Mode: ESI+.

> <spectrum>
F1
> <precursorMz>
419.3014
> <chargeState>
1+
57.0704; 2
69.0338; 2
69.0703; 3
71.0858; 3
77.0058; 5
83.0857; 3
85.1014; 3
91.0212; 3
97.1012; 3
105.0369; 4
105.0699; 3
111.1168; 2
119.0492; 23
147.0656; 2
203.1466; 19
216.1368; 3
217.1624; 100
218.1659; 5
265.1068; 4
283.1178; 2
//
Ranked ion formulas (unconfirmed): C23H47O2S2+, score 0.16. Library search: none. RT = 211 s

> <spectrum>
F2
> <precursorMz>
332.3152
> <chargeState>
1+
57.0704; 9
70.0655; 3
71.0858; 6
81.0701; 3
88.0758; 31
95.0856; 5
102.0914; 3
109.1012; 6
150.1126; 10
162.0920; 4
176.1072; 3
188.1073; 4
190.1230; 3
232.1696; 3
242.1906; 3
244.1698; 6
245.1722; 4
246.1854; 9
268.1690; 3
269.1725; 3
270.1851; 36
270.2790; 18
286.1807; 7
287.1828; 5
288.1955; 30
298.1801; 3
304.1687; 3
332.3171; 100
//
Best ion formula, uncertain: C19H42NO3+. RT = 212 s

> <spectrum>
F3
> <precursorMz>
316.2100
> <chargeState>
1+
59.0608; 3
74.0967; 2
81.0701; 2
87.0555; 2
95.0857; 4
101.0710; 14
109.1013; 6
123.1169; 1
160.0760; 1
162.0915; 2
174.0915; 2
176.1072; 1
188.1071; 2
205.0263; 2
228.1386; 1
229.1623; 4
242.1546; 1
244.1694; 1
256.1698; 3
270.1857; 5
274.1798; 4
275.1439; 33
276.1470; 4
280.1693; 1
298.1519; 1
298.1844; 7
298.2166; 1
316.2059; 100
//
Low-mass fragments fit 109.1013 C8H13+, 101.0710 C4H9N2O+, 95.0857 C7H11+, 87.0555 C3H7N2O+, 81.0701 C6H9+, 74.0967 C4H12N+, 59.0608 C2H7N2+. Formula: undetermined. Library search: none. RT = 212 s

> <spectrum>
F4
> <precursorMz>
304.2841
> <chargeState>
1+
56.0500; 9 C3H6N+
57.0704; 25 C4H9+
58.0656; 10 C3H8N+
60.0448; 2 C2H6NO+
71.0858; 23 C5H11+
74.0603; 17 C3H8NO+
74.0967; 2 C4H12N+
85.1013; 14 C6H13+
86.0602; 3 C4H8NO+
88.0757; 12 C4H10NO+
118.0863; 5 C5H12NO2+
122.0812; 41 C4H12NO3+
218.1529; 1
256.2634; 10 C16H34NO+
258.1847; 2
263.1440; 28
264.1471; 3
286.1547; 4
286.1818; 1
286.2172; 1
304.2834; 100 C17H38NO3+ (precursor)
//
C17H38NO3+; most likely C17H37NO3 as [M+H]+. No structure assigned. Likely class: Organonitrogen compounds. RT = 213 s.
Candidates for C17H37NO3 [M+H]+, with the chance of each: 0.49 N,N-bis(2-hydroxyethyl)tridecan-1-amine oxide, CCCCCCCCCCCCC[N+]([O-])(CCO)CCO; 0.51 none of these

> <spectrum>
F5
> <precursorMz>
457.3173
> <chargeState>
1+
77.0057; 4
83.0856; 3
91.0212; 2
95.0855; 4
97.1012; 3
109.1012; 4 C8H13+
123.1168; 3
216.1384; 3
217.1622; 24 C12H25OS+
228.1383; 3
229.1622; 100 C13H25OS+
230.1658; 6
241.1621; 60 C14H25OS+
242.1656; 4
//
Best ion formula, uncertain: C26H49O2S2+. Another ion of the same compound would help confirm this. RT = 214 s

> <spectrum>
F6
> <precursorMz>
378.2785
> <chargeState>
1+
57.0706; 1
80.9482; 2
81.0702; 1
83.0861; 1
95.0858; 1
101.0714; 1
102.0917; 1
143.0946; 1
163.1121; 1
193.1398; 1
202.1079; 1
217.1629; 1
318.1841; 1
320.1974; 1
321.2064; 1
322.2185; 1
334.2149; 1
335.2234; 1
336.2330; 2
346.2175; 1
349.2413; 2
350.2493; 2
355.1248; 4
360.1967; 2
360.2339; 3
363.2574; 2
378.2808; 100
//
Losses from the precursor: C2H4 to 350.2493, C3H6 to 336.2330. Low-mass fragments fit 101.0714 C4H9N2O+, 95.0858 C7H11+, 83.0861 C6H11+, 81.0702 C6H9+, 57.0706 C4H9+. Formula: undetermined. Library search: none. RT = 216 s

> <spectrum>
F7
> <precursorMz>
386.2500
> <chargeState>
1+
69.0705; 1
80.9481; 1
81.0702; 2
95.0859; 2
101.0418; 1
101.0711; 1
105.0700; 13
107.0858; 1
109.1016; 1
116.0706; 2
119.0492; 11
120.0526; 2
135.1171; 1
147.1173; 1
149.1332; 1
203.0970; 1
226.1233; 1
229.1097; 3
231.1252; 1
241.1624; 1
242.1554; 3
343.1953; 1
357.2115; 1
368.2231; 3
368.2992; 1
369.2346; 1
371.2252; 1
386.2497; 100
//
Low-mass fragments fit 149.1332 C11H17+, 147.1173 C11H15+, 135.1171 C10H15+, 116.0706 C5H10NO2+, 109.1016 C8H13+, 107.0858 C8H11+, 105.0700 C8H9+, 101.0711 C4H9N2O+, 95.0859 C7H11+, 81.0702 C6H9+, 69.0705 C5H9+. Formula: undetermined. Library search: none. RT = 217 s

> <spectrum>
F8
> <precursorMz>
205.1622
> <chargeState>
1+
50.9905; 2
55.0547; 5 C4H7+
57.0704; 99 C4H9+
69.0702; 31 C5H9+
71.0859; 100 C5H11+
72.0893; 3
79.0214; 45 C2H7OS+
83.0855; 4 C6H11+
85.1013; 42 C6H13+
93.0370; 18 C3H9OS+
97.1014; 3
107.0527; 17 C4H11OS+
111.1167; 2
113.9638; 11
121.0682; 22 C5H13OS+
131.9743; 5
135.0807; 28
148.0759; 9
149.0977; 3
159.1169; 2
161.0837; 5
162.0917; 11
163.1152; 18 C8H19OS+
175.0998; 5
180.0631; 3
186.1277; 5
188.1429; 3
205.1613; 39 C11H25OS+ (precursor)
//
C11H25OS+; most likely C11H24OS as [M+H]+. No structure assigned. RT = 218 s

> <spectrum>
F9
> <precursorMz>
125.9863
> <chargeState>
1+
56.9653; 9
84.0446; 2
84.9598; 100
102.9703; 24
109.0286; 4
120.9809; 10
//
Probably not a sample metabolite as such: calcium adduct ion, CaC3H4NO2+. RT = 218 s

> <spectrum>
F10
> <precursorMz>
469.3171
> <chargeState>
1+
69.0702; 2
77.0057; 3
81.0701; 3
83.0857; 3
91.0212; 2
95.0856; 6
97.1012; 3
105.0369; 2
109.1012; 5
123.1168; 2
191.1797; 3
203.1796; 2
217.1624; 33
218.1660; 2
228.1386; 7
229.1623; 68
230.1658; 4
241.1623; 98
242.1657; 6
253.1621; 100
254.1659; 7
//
Low-mass fragments fit 109.1012 C8H13+, 95.0856 C7H11+. Formula: undetermined. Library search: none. RT = 219 s

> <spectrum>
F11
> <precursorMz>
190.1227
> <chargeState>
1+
55.0548; 4 C4H7+
56.0500; 7 C3H6N+
56.9653; 12
57.0703; 5 C4H9+
62.9904; 3
69.0702; 7 C5H9+
71.0859; 3 C5H11+
77.0058; 7
81.0700; 3 C6H9+
83.0857; 10 C6H11+
95.0857; 3 C7H11+
97.1013; 4 C7H13+
97.9915; 5
105.0369; 4
107.0856; 3 C8H11+
115.0575; 3
116.0018; 3
145.1016; 3 C11H13+
147.0683; 2
148.0757; 7 C9H10NO+
155.0745; 3
161.0837; 36 C10H11NO+•
162.0915; 9 C10H12NO+
162.1278; 3 C11H16N+
164.0795; 7
172.1122; 12 C12H14N+
175.0993; 6 C11H13NO+•
190.1224; 100 C12H16NO+ (precursor)
//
C12H16NO+; most likely C12H15NO as [M+H]+. No structure assigned. RT = 219 s

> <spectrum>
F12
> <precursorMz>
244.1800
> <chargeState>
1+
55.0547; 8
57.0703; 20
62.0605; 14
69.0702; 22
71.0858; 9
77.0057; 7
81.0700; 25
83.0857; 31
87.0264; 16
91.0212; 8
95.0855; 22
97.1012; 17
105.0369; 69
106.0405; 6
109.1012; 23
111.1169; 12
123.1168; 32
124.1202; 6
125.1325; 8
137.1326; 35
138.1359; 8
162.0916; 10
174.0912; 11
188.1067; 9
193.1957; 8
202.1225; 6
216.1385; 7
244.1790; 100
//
Low-mass fragments fit 137.1326 C10H17+, 125.1325 C9H17+, 123.1168 C9H15+, 111.1169 C8H15+, 109.1012 C8H13+, 97.1012 C7H13+, 95.0855 C7H11+, 83.0857 C6H11+, 81.0700 C6H9+, 71.0858 C5H11+, 69.0702 C5H9+, 57.0703 C4H9+, 55.0547 C4H7+. Formula: undetermined. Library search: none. RT = 220 s

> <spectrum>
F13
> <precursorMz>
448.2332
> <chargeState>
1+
69.0339; 3
69.0701; 5 C5H9+
77.0057; 5
81.0336; 5 C5H5O+
81.0701; 2
83.0859; 4
85.1015; 2
95.0852; 4
97.1014; 5 C7H13+
109.1014; 4
111.0441; 3
123.1170; 3
129.0548; 4
133.0649; 100 C9H9O+
134.0682; 4
151.0751; 4
217.1623; 31
218.1660; 14
219.1568; 16
220.1627; 3
229.1622; 35
230.1661; 19 C16H22O+•
231.1584; 29 C12H23O4+
231.1774; 14
232.1593; 7
243.1779; 9
279.1227; 7 C15H19O5+
297.1325; 27 C15H21O6+
//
C24H34NO7+; most likely C24H30O7 as [M+NH4]+. No structure assigned. A better scan would help confirm this. RT = 220 s

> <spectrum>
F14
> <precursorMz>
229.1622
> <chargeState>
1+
55.0547; 3 C4H7+
57.0704; 2 C4H9+
58.9955; 1 C2H3S+
62.9904; 4 CH3OS+
67.0546; 4 C5H7+
69.0702; 5 C5H9+
71.0860; 1 C5H11+
73.0109; 1 C3H5S+
77.0058; 13 C2H5OS+
81.0700; 12 C6H9+
83.0857; 9 C6H11+
87.0263; 1 C4H7S+
91.0212; 4 C3H7OS+
95.0856; 16 C7H11+
97.1012; 11 C7H13+
105.0370; 3 C4H9OS+
107.0853; 1 C8H11+
109.1012; 16 C8H13+
111.1168; 3 C8H15+
115.0578; 1 C6H11S+
119.0526; 3 C5H11OS+
121.1012; 1 C9H13+
123.1168; 12 C9H15+
133.0679; 1 C6H13OS+
137.1325; 3 C10H17+
177.1645; 1 C13H21+
179.1796; 4 C13H23+
229.1622; 100 C13H25OS+ (precursor)
//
C13H25OS+; most likely C13H24OS as [M+H]+. No structure assigned. RT = 222 s

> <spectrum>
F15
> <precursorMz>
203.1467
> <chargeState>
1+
55.0547; 9 C4H7+
56.9653; 2
57.0704; 6 C4H9+
62.9903; 7 CH3OS+
69.0702; 15 C5H9+
71.0858; 10 C5H11+
73.0110; 2 C3H5S+
77.0058; 25 C2H5OS+
81.0701; 4 C6H9+
83.0857; 14 C6H11+
85.1012; 4 C6H13+
87.0265; 3 C4H7S+
91.0212; 6 C3H7OS+
95.0854; 6 C7H11+
97.1012; 18 C7H13+
101.0421; 2 C5H9S+
105.0369; 6 C4H9OS+
109.1014; 3 C8H13+
111.1169; 4 C8H15+
113.9641; 2
115.0577; 2 C6H11S+
119.0526; 2 C5H11OS+
148.0762; 2
160.0756; 2
161.0833; 4
162.0913; 9
186.1276; 3
203.1465; 100 C11H23OS+ (precursor)
//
C11H23OS+; most likely C11H22OS as [M+H]+. No structure assigned. RT = 222 s

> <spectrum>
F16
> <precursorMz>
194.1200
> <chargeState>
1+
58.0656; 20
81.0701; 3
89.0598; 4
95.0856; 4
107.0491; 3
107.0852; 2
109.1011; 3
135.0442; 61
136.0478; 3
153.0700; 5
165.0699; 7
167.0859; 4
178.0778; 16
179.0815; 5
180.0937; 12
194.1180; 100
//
Low-mass fragments fit 89.0598 C4H9O2+, 58.0656 C3H8N+. Formula: undetermined. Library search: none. RT = 226 s

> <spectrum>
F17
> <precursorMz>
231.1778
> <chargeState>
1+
55.0547; 4 C4H7+
57.0704; 11 C4H9+
58.9955; 1 C2H3S+
62.9903; 6 CH3OS+
67.0546; 1 C5H7+
69.0702; 20 C5H9+
71.0858; 11 C5H11+
73.0109; 2 C3H5S+
77.0058; 19 C2H5OS+
81.0700; 2 C6H9+
83.0857; 12 C6H11+
85.1013; 9 C6H13+
87.0264; 2 C4H7S+
91.0212; 9 C3H7OS+
95.0856; 2 C7H11+
97.1012; 8 C7H13+
105.0369; 9 C4H9OS+
109.1012; 3 C8H13+
111.1169; 6 C8H15+
115.0576; 3 C6H11S+
119.0525; 3 C5H11OS+
123.1168; 2 C9H15+
125.1325; 2 C9H17+
129.0730; 1 C7H13S+
133.0682; 9 C6H13OS+
147.0838; 2 C7H15OS+
161.0995; 2 C8H17OS+
231.1779; 100 C13H27OS+ (precursor)
//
C13H27OS+; most likely C13H26OS as [M+H]+. No structure assigned. RT = 227 s.
Candidates for C13H26OS [M+H]+, with the chance of each: 0.11 1-sulfinyltridecane, CCCCCCCCCCCCC=S=O; 0.89 none of these

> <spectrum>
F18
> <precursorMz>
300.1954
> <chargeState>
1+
81.0701; 7 C6H9+
95.0856; 8 C7H11+
107.0856; 6 C8H11+
109.1013; 8 C8H13+
123.1168; 5 C9H15+
136.1122; 6 C9H14N+
148.0757; 5 C9H10NO+
150.1279; 7 C10H16N+
162.0915; 9 C10H12NO+
174.0914; 6 C11H12NO+
176.1073; 5 C11H14NO+
186.0915; 5 C12H12NO+
188.1071; 8 C12H14NO+
200.1073; 5 C13H14NO+
202.1228; 9 C13H16NO+
216.1391; 5 C14H18NO+
230.1541; 14 C15H20NO+
240.1384; 5 C16H18NO+
240.1744; 5 C17H22N+
244.1696; 36 C16H22NO+
254.1900; 9 C18H24N+
255.1777; 81
258.1851; 100 C17H24NO+
259.1882; 8
272.2004; 6 C18H26NO+
282.1849; 57 C19H24NO+
283.1882; 4
300.1962; 54 C19H26NO2+ (precursor)
//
C19H26NO2+; most likely C19H25NO2 as [M+H]+. No structure assigned. RT = 229 s

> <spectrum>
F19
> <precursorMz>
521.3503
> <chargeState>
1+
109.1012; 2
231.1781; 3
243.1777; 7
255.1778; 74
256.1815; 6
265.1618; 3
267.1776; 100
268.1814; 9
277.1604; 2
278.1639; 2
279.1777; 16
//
Best ion formula, uncertain: C30H49O7+. A better scan would help confirm this. RT = 230 s

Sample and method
Source given for the study: environmental samples
MS platform: Q Exactive
Study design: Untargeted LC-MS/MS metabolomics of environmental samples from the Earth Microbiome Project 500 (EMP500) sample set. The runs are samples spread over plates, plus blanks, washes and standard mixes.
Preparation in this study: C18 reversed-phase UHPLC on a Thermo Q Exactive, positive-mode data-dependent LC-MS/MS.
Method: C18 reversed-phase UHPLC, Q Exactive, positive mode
Data set: EMP 500 Metabolomics
Keywords: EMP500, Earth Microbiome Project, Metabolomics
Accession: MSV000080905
